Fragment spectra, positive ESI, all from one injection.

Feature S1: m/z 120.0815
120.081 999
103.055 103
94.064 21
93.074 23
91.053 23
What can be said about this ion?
Composition C8H10N+; not identified further. This scan alone may not settle the call. Confidence 0.92. Retention time: 45 s.
Fragment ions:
120.081 C8H10N+ precursor
103.055 C8H7+ (NH3 lost)
94.064 C6H8N+ (C2H2 lost)
91.053 C7H7+ (CH3N lost)

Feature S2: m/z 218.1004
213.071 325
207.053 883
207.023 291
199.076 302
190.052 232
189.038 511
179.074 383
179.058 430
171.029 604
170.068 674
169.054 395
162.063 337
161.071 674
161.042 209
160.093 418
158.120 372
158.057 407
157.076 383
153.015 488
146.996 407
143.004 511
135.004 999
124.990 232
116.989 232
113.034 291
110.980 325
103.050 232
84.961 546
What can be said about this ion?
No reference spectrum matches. No formula scored well. Retention time: 144 s.

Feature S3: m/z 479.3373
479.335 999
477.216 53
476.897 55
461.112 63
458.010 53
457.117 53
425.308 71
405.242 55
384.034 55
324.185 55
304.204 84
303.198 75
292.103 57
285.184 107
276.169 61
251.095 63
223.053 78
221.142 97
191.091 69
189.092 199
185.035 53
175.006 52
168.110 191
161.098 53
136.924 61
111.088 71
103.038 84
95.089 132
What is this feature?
Best ion formula, uncertain: C28H47O6+. Retention time: 213 s.

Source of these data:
Organism or sample type: Homo sapiens
Mass spectrometer: maXis impact HD
Material: stool (fecal swab)
Method: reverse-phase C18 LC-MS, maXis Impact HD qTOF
Extract: 90% ethanol-water
Study: American Gut Phase 1 - Metabolomics
Keywords: human, stool, fecal, metabolome
